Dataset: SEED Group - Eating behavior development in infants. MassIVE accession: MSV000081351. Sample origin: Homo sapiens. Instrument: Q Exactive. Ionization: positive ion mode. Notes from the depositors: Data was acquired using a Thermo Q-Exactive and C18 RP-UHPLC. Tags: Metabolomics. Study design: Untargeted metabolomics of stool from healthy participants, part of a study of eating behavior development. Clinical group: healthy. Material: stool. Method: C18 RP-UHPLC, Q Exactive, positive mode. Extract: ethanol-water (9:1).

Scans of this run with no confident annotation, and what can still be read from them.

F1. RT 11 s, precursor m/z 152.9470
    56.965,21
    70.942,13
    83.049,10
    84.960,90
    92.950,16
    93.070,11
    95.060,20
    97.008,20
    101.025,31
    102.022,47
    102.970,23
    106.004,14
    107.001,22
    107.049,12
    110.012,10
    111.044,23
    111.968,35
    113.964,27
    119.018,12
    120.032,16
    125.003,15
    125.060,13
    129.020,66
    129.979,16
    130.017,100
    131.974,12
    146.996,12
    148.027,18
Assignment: No confident match or formula.

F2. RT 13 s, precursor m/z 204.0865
    56.965,6
    60.045,22 "C2H6NO+"
    84.044,50 "C4H6NO+"
    84.960,16
    96.044,6 "C5H6NO+"
    97.028,9 "C5H5O2+"
    98.060,6 "C5H8NO+"
    109.028,6 "C6H5O2+ (loss of C2H9NO3)"
    126.055,100 "C6H8NO2+ (loss of C2H6O3)"
    138.055,42 "C7H8NO2+ (loss of CH6O3)"
    144.065,23 "C6H10NO3+ (loss of C2H4O2)"
    145.050,3
    162.008,8
    162.075,6 "C6H12NO4+ (loss of C2H2O)"
    168.065,6 "C8H10NO3+ (loss of 2 H2O)"
    180.960,3
    182.936,4
    184.969,9
    186.076,15 "C8H12NO4+ (loss of H2O)"
    186.966,3
    191.941,15
    194.944,3
    200.946,10
    204.087,10 "C8H14NO5+ (precursor)"
Assignment: Likely N-acetylglucosamine, CC(=O)NC1C(O)OC(CO)C(O)C1O or a close isomer (C8H15NO6, [M+H-H2O]+). Class: Organooxygen compounds.
Structure candidates for C8H15NO6 [M+H-H2O]+, most likely first: N-acetylglucosamine, CC(=O)NC1C(O)OC(CO)C(O)C1O 0.22; N-Acetyl-D-Mannosamine, CC(=O)NC(C=O)C(O)C(O)C(O)CO 0.05; not listed 0.73

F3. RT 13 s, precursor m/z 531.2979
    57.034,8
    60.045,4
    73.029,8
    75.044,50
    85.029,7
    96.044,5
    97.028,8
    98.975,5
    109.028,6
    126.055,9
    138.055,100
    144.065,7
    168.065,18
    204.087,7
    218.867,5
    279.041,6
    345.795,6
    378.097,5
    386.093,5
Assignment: Small ions: 144.065 C6H10NO3+, 138.055 C7H8NO2+, 126.055 C6H8NO2+, 85.029 C4H5O2+, 75.044 C3H7O2+, 73.029 C3H5O2+, 57.034 C3H5O+.

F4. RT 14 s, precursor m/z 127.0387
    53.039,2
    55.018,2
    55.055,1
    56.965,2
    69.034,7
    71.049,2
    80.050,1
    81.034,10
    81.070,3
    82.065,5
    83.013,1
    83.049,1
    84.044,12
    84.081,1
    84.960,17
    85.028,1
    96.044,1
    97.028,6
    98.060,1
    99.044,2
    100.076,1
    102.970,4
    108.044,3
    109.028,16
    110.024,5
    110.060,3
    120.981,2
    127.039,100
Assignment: The ion is C6H7O3+.

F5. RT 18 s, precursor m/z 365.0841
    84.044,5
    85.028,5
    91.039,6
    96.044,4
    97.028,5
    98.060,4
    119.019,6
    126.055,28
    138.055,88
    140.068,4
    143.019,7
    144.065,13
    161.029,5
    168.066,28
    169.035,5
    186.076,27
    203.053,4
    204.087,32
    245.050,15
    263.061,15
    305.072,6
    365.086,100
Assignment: Small ions: 168.066 C8H10NO3+, 144.065 C6H10NO3+, 138.055 C7H8NO2+, 126.055 C6H8NO2+, 91.039 C3H7O3+, 85.028 C4H5O2+, 84.044 C4H6NO+.

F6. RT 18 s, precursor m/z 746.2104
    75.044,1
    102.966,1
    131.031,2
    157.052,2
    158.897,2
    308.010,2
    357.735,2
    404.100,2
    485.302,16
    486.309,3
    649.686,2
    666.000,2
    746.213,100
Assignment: Ion formula probably C26H45KNO21+. Another ion of the same compound would help confirm this.

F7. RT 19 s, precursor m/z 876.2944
    99.131,4
    126.055,9 "C6H8NO2+"
    134.086,4
    138.055,47 "C7H8NO2+"
    144.066,5 "C6H10NO3+"
    168.066,9 "C8H10NO3+"
    186.076,8 "C8H12NO4+"
    203.052,32 "C6H12NaO6+"
    204.086,28 "C8H14NO5+"
    204.759,5
    208.058,25 "C8H11NNaO4+"
    220.118,5 "C9H18NO5+"
    226.070,10 "C8H13NNaO5+"
    265.176,6 "C14H26NaO3+"
    347.093,5 "C21H15O5+"
    349.108,6 "C21H17O5+"
    365.105,42 "C12H22NaO11+"
    370.110,6 "C14H21NNaO9+"
    388.120,100 "C14H23NNaO10+"
    406.132,43 "C14H25NNaO11+"
    504.967,5
    550.171,25
    568.191,7
    730.235,17 "C26H45NNaO21+"
    777.853,5
    876.298,39 "C32H55NNaO25+ (precursor)"
Assignment: Likely formula C32H55NO25 ([M+Na]+, ion C32H55NNaO25+).
Structure candidates for C32H55NO25 [M+Na]+, most likely first: Lacto-N-fucopentaose V, CC(=O)NC1C(OC2C(O)C(CO)OC(OC(C(O)CO)C(OC3OC(C)C(O)C(O)C3O)C(O)C=O)C2O)OC(CO)C(O)C1OC1OC(CO)C(O)C(O)C1O 0.20; CC(=O)NC1C(OC2C(O)C(CO)OC(OC3C(CO)OC(O)C(O)C3OC3OC(C)C(O)C(O)C3O)C2O)OC(CO)C(O)C1OC1OC(CO)C(O)C(O)C1O 0.17; CC(=O)NC1C(OC2C(O)C(CO)OC(OC3C(CO)OC(O)C(O)C3O)C2O)OC(CO)C(OC2OC(C)C(O)C(O)C2O)C1OC1OC(CO)C(O)C(O)C1O 0.11; CC(=O)NC1C(OC2C(O)C(CO)OC(OC3C(CO)OC(OC4OC(C)C(O)C(O)C4O)C(O)C3O)C2O)OC(CO)C(O)C1OC1OC(CO)C(O)C(O)C1O 0.06; not listed 0.46

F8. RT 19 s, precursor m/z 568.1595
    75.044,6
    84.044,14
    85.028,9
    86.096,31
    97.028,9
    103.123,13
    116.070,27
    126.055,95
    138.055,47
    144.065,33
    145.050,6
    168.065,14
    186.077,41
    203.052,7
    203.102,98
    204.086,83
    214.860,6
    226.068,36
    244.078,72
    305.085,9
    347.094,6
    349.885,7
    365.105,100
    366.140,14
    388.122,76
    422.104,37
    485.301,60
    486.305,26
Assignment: Precursor loses C6H10O4 to 422.104. Small ions: 144.065 C6H10NO3+, 116.070 C5H10NO2+, 103.123 C5H15N2+, 97.028 C5H5O2+, 86.096 C5H12N+, 85.028 C4H5O2+, 84.044 C4H6NO+, 75.044 C3H7O2+. Commonly read as 86.096 (leucine or isoleucine immonium), though other structures fit.

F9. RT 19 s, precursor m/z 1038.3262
    75.044,4 "C3H7O2+"
    96.044,3
    126.056,28 "C6H8NO2+"
    138.055,100 "C7H8NO2+"
    139.059,7
    144.065,16 "C6H10NO3+"
    168.065,40 "C8H10NO3+"
    169.069,5
    186.077,28 "C8H12NO4+"
    187.081,5
    204.086,73 "C8H14NO5+"
    205.090,7
    245.049,5 "C6H13O10+"
    263.062,6 "C6H15O11+"
    296.689,4
    366.139,8 "C14H24NO10+"
    565.960,4
    903.267,5
Assignment: [M+K]+ of C38H65NO29; a weak lead is CC(=O)NC1C(OC2C(O)C(CO)OC(OC3C(CO)OC(O)C(O)C3OC3OC(C)C(O)C(O)C3O)C2O)OC(CO)C(OC2OC(CO)C(O)C(O)C2OC2OC(C)C(O)C(O)C2O)C1O or something close to it.

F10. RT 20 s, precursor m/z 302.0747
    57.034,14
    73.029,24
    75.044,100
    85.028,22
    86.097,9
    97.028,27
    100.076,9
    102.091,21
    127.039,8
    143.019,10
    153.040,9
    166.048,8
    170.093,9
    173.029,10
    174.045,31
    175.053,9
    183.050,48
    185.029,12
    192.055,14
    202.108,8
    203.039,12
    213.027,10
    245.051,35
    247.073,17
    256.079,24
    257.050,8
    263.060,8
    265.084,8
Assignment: Small ions: 127.039 C6H7O3+, 100.076 C5H10NO+, 97.028 C5H5O2+, 86.097 C5H12N+, 85.028 C4H5O2+, 75.044 C3H7O2+, 73.029 C3H5O2+, 57.034 C3H5O+.

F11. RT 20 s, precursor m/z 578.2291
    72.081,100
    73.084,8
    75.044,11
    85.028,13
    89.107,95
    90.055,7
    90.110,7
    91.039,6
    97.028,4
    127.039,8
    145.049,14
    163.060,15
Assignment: Small ions: 127.039 C6H7O3+, 91.039 C3H7O3+, 90.055 C3H8NO2+, 89.107 C4H13N2+, 85.028 C4H5O2+, 75.044 C3H7O2+, 72.081 C4H10N+. Ranked ion formulas (unconfirmed): C22H36N5O13+ (score 0.33, explains 91%).

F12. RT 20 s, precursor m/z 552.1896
    75.044,4
    86.096,100 "C5H12N+"
    87.100,5
    103.123,70
    104.126,4
    126.055,11 "C6H8NO2+"
    138.055,39 "C7H8NO2+"
    144.065,6 "C6H10NO3+"
    168.065,19 "C8H10NO3+"
    186.076,14 "C8H12NO4+"
    204.087,56 "C8H14NO5+"
    205.090,5
    406.132,7 "C14H25NNaO11+"
    552.189,10 "C20H35NNaO15+ (precursor)"
Assignment: Likely formula C20H35NO15 ([M+Na]+, ion C20H35NNaO15+).
Structure candidates for C20H35NO15 [M+Na]+, most likely first: Glycan Le-X Trisaccharide, CC(=O)NC1C(O)OC(CO)C(OC2OC(CO)C(O)C(O)C2O)C1OC1OC(C)C(O)C(O)C1O 0.08; globo-H, CC(=O)NC1C(O)OC(CO)C(O)C1OC1OC(CO)C(O)C(O)C1OC1OC(C)C(O)C(O)C1O 0.06; not listed 0.86

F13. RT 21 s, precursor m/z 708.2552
    84.044,8 "C4H6NO+"
    98.060,3
    126.055,41 "C6H8NO2+"
    138.055,78 "C7H8NO2+"
    144.065,13 "C6H10NO3+"
    168.065,36 "C8H10NO3+"
    186.076,33 "C8H12NO4+"
    204.087,100 "C8H14NO5+"
    205.090,3
    366.139,36 "C14H24NO10+"
Assignment: [M+H]+ of C26H45NO21; a weak lead is (a-mannosyl)2-b-mannosyl-N-acetylglucosamine, CC(=O)NC1C(O)OC(CO)C(OC2OC(CO)C(O)C(OC3OC(CO)C(O)C(OC4OC(CO)C(O)C(O)C4O)C3O)C2O)C1O or something close to it. Class: Organooxygen compounds.

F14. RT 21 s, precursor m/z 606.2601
    55.055,4 "C4H7+"
    61.029,6 "C2H5O2+"
    72.081,75 "C4H10N+"
    73.029,4 "C3H5O2+"
    75.044,29 "C3H7O2+"
    83.049,5 "C5H7O+"
    85.028,36 "C4H5O2+"
    91.039,19 "C3H7O3+"
    97.028,14 "C5H5O2+"
    101.060,3
    111.044,5 "C6H7O2+"
    118.086,100 "C5H12NO2+"
    127.039,22 "C6H7O3+"
    129.054,6 "C6H9O3+"
    145.049,38 "C6H9O4+"
    147.065,4
    163.060,42 "C6H11O5+"
    273.096,3
    325.112,5 "C12H21O10+"
Assignment: Ion formula probably C23H44NO17+.

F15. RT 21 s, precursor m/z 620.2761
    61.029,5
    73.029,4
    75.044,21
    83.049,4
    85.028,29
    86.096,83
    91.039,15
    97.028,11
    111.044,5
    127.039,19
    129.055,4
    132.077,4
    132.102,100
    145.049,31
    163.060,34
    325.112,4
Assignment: Small ions: 132.102 C6H14NO2+, 97.028 C5H5O2+, 91.039 C3H7O3+, 86.096 C5H12N+, 85.028 C4H5O2+, 75.044 C3H7O2+. Commonly read as 86.096 (leucine or isoleucine immonium), though other structures fit.

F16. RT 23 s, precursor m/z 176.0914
    56.050,7 "C3H6N+"
    70.065,5 "C4H8N+"
    72.081,8 "C4H10N+"
    84.044,100 "C4H6NO+ (loss of C3H8O3)"
    85.028,6 "C4H5O2+ (loss of C3H9NO2)"
    102.055,4 "C4H8NO2+ (*CCC(N)C(=O)O)"
    116.071,3
    118.086,4 "C5H12NO2+ (loss of C2H2O2)"
    129.102,5
    130.050,50 "C5H8NO3+ (loss of C2H6O)"
    130.086,53 "C6H12NO2+ (loss of CH2O2)"
    131.034,7 "C5H7O4+ (loss of C2H7N)"
    159.051,4
    159.065,4
    176.092,10 "C7H14NO4+ (precursor)"
Assignment: Likely Poly(gamma-ethyl L-glutamate), CCOC(=O)CCC(N)C(=O)O (C7H13NO4, [M+H]+). Class: Carboxylic acids and derivatives.
Structure candidates for C7H13NO4 [M+H]+, most likely first: Poly(gamma-ethyl L-glutamate), CCOC(=O)CCC(N)C(=O)O 0.76; not listed 0.24

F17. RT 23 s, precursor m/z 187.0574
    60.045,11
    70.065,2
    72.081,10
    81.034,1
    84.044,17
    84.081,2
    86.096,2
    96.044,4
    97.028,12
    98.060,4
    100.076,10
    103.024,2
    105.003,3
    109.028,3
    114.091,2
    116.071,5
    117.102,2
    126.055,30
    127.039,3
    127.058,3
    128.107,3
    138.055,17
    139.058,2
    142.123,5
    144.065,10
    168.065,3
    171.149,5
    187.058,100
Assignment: Ion formula probably C6H12NaO5+. This scan alone may not settle the call.

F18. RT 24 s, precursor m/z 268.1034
    72.081,6 "C4H10N+"
    86.096,4
    118.086,12
    136.062,100 "C5H6N5+ protonated adenine"
    137.046,16 "C5H5N4O+"
    152.057,11 "C5H6N5O+"
    268.104,7 "C10H14N5O4+ (precursor)"
Assignment: Likely Adenosine, Nc1ncnc2c1ncn2C1OC(CO)C(O)C1O (C10H13N5O4, [M+H]+).
Structure candidates for C10H13N5O4 [M+H]+, most likely first: Adenosine, Nc1ncnc2c1ncn2C1OC(CO)C(O)C1O 0.77; not listed 0.23

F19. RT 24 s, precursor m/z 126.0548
    56.050,4 "C3H6N+ (loss of C3H2O2)"
    56.965,5
    81.034,6 "C5H5O+ (loss of CH3NO)"
    84.044,100 "C4H6NO+ (loss of C2H2O)"
    84.960,45
    102.970,8
    109.028,7 "C6H5O2+ (loss of NH3)"
    109.040,4
    110.024,14 "C5H4NO2+ (loss of CH4)"
    126.055,10 "C6H8NO2+ (precursor)"
Assignment: Likely formula C6H7NO2 ([M+H]+, ion C6H8NO2+).
Structure candidates for C6H7NO2 [M+H]+, most likely first: 1-(3-hydroxy-1H-pyrrol-2-yl)ethanone, CC(=O)c1[nH]ccc1O 0.04; CC(=O)c1cc[nH]c1O (in silico) 0.04; 1-(5-hydroxy-1H-pyrrol-2-yl)ethanone, CC(=O)c1ccc(O)[nH]1 0.04; not listed 0.88
